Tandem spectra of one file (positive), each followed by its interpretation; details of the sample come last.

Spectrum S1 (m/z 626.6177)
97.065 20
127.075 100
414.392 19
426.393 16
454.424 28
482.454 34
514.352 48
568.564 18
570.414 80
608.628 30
No formula scored well. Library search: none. It comes off at 60.6 min.

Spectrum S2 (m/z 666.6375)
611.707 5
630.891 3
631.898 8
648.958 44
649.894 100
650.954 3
Tentative composition C42H84NO4+. Much of the strong signal is not assigned to this ion. It comes off at 60.7 min.

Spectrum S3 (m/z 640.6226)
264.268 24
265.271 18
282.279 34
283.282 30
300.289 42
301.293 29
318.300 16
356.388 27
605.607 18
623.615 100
Composition C40H82NO4+; not identified further. It comes off at 60.7 min.

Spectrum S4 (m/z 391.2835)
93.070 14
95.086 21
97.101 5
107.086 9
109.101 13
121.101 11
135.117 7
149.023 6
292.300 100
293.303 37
Tentative composition C24H39O4+. It comes off at 60.8 min.

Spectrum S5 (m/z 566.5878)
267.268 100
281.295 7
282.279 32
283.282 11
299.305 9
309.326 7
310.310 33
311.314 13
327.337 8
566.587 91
Ranked ion formulas (unconfirmed): C37H76NO2+ (score 0.72, explains 59%). The first would be C37H75NO2 as [M+H]+. If C37H76NO2+: assigned ions: 310.310 C20H40NO+, 282.279 C18H36NO+, 267.268 C18H35O+. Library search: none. It comes off at 60.9 min.

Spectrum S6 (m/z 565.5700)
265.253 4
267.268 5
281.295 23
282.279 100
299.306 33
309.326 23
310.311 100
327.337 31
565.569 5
[M+H]+ of C36H72N2O2; probably N-[2-(hexadecanoylamino)ethyl]octadecanamide, CCCCCCCCCCCCCCCCCC(=O)NCCNC(=O)CCCCCCCCCCCCCCC or a near isomer. Likely class: Fatty Acyls. It comes off at 60.9 min.
Fragment ions: 565.569 C36H73N2O2+ (precursor); 327.337 C20H43N2O+; 310.311 C20H40NO+; 309.326 C20H41N2+; 299.306 C18H39N2O+; 282.279 C18H36NO+; 281.295 C18H37N2+; 267.268 C18H35O+
Candidates for C36H72N2O2 [M+H]+, with the chance of each: N-[2-(hexadecanoylamino)ethyl]octadecanamide, CCCCCCCCCCCCCCCCCC(=O)NCCNC(=O)CCCCCCCCCCCCCCC (0.73); not listed (0.27)

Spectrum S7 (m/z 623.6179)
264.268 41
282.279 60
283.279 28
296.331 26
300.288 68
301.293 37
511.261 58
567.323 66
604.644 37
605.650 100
No formula scored well. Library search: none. It comes off at 61.0 min.

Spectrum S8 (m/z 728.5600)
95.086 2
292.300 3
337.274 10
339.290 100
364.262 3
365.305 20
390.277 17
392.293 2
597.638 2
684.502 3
Tentative composition C41H79NO7P+. Likely class: Glycerophospholipids. It comes off at 61.0 min.
Fragment ions: 365.305 C23H41O3+; 339.290 C21H39O3+; 337.274 C21H37O3+

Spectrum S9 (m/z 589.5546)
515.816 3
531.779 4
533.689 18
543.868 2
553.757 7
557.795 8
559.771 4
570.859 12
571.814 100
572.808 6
Composition C39H73O3+; not identified further. This scan alone may not settle the call. Much of the strong signal is not assigned to this ion. It comes off at 61.1 min.

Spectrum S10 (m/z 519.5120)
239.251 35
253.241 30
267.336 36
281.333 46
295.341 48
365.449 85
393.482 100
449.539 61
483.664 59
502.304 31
Tentative composition C35H67O2+. This scan alone may not settle the call. Much of the strong signal is not assigned to this ion. It comes off at 61.2 min.

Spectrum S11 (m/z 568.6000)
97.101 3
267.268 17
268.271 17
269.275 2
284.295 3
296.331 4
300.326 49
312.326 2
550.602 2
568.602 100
Tentative composition C37H78NO2+. This scan alone may not settle the call. It comes off at 61.3 min.
Fragment ions: 568.602 C37H78NO2+ (precursor); 312.326 C20H42NO+; 300.326 C19H42NO+; 296.331 C20H42N+; 284.295 C18H38NO+; 267.268 C18H35O+; 97.101 C7H13+

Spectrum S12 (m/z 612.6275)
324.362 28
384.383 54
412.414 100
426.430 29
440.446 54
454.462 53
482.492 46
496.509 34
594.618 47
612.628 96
Mass differences fit H2O to 594.618. Ranked ion formulas (unconfirmed): C39H82NO3+ (score 0.90, explains 100%). The first would be C39H81NO3 as [M+H]+. If C39H82NO3+: assigned ions: 594.618 C39H80NO2+, 496.509 C32H66NO2+, 482.492 C31H64NO2+, 454.462 C29H60NO2+, 440.446 C28H58NO2+, 426.430 C27H56NO2+, 412.414 C26H54NO2+, 384.383 C24H50NO2+, 324.362 C22H46N+. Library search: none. It comes off at 61.3 min.

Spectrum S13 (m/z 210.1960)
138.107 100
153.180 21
Composition C12H24N3+; not identified further. This scan alone may not settle the call. Much of the strong signal is not assigned to this ion. It comes off at 61.5 min.

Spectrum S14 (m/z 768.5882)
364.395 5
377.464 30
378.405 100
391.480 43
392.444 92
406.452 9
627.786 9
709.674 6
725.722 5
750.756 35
Tentative composition C44H83NO7P+. Much of the strong signal is not assigned to this ion. It comes off at 61.5 min.

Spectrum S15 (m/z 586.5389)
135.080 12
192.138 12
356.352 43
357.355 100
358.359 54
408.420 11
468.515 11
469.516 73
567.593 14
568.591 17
Tentative composition C35H72NO5+. It comes off at 61.6 min.

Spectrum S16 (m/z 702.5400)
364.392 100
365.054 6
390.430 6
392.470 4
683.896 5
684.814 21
Ion C39H77NO7P+, likely [M+H]+ of C39H76NO7P; structure open. Likely class: Glycerophospholipids. This scan alone may not settle the call. It comes off at 61.6 min.
Fragment ions: 364.392 C25H50N+

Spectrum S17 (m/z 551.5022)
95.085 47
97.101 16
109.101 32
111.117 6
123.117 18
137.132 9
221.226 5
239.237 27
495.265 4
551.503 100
Composition C35H67O4+; not identified further. Likely class: Glycerolipids. It comes off at 61.6 min.
Fragment ions: 551.503 C35H67O4+ (precursor); 239.237 C16H31O+; 221.226 C16H29+; 137.132 C10H17+; 123.117 C9H15+; 111.117 C8H15+; 109.101 C8H13+; 97.101 C7H13+; 95.085 C7H11+

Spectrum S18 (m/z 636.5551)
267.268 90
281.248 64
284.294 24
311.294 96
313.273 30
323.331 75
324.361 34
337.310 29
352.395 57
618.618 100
Tentative composition C39H74NO5+. It comes off at 61.6 min.
Fragment ions: 352.395 C24H50N+; 337.310 C22H41O2+; 324.361 C22H46N+; 323.331 C22H43O+; 313.273 C19H37O3+; 311.294 C20H39O2+; 284.294 C18H38NO+; 281.248 C18H33O2+; 267.268 C18H35O+

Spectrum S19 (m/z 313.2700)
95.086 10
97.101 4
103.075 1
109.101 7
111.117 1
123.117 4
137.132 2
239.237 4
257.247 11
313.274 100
Small ions: 111.117 C8H15+, 109.101 C8H13+, 97.101 C7H13+, 95.086 C7H11+. No formula scored well. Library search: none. It comes off at 61.6 min.

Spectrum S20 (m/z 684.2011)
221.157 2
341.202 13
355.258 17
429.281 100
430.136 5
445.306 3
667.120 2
Reads as siloxane background ion. This scan alone may not settle the call. It comes off at 61.7 min.

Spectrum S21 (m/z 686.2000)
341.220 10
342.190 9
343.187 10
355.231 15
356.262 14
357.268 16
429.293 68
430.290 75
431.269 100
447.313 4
Reads as siloxane background ion. This scan alone may not settle the call. It comes off at 61.7 min.

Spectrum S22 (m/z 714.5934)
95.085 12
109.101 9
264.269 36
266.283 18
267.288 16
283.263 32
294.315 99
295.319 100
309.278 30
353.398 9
Small ions: 109.101 C8H13+, 95.085 C7H11+. No formula scored well. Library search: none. It comes off at 61.7 min.

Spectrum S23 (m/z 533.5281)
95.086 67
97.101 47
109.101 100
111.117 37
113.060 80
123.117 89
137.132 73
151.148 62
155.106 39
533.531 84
Ion C36H69O2+, likely [M+H]+ of C36H68O2; structure open. It comes off at 61.8 min.
Fragment ions: 533.531 C36H69O2+ (precursor); 155.106 C9H15O2+; 151.148 C11H19+; 137.132 C10H17+; 123.117 C9H15+; 113.060 C6H9O2+; 111.117 C8H15+; 109.101 C8H13+; 97.101 C7H13+; 95.086 C7H11+

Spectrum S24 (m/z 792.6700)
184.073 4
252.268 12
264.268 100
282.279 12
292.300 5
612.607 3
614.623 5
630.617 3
Probably HexCer 42:2;O2, C48H91NO8, as [M+H-H2O]+. It comes off at 61.9 min.
Fragment ions: 614.623 C42H80NO+; 292.300 C20H38N+; 282.279 C18H36NO+; 264.268 C18H34N+; 252.268 C17H34N+

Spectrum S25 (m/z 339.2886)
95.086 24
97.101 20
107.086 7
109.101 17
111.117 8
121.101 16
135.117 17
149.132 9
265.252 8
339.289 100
Ion C21H39O3+, likely [M+H-H2O]+ of C21H40O4; structure open. It comes off at 61.9 min.
Fragment ions: 339.289 C21H39O3+ (precursor); 265.252 C18H33O+ loss of C3H6O2; 149.132 C11H17+; 135.117 C10H15+; 121.101 C9H13+; 111.117 C8H15+; 109.101 C8H13+; 107.086 C8H11+; 97.101 C7H13+; 95.086 C7H11+

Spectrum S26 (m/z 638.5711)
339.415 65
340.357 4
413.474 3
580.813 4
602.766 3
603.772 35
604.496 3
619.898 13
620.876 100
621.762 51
Composition C39H76NO5+; not identified further. This scan alone may not settle the call. Much of the strong signal is not assigned to this ion. It comes off at 62.0 min.

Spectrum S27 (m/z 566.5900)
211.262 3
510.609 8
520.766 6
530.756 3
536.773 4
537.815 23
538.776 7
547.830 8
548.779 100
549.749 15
Tentative composition C37H76NO2+. This scan alone may not settle the call. It comes off at 62.0 min.

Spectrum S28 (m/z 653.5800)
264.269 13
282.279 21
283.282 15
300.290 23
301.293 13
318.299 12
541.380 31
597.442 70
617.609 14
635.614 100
Reads as inorganic or metal-containing ion. This scan alone may not settle the call. It comes off at 62.0 min.

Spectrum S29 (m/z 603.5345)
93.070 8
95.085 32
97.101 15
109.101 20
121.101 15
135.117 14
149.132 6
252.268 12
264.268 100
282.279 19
Tentative composition C39H71O4+. This scan alone may not settle the call. Much of the strong signal is not assigned to this ion. It comes off at 62.0 min.

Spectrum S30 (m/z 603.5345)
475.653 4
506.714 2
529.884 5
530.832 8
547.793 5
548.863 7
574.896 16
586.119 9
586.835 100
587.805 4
Composition C39H71O4+; not identified further. This scan alone may not settle the call. Much of the strong signal is not assigned to this ion. It comes off at 62.0 min.

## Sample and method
Organism or sample type: Homo sapiens
Mass spectrometer: LTQ Orbitrap Velos
Sample: method: lipidomics LC-MS/MS positive mode, HSS T3 column, LTQ Orbitrap Velos; time: 48 h; material: primary human airway epithelial cells; treatment: mock infection
Study: Primary human airway epithelial cells lipidome response to an icMERS coronavirus MHAE003
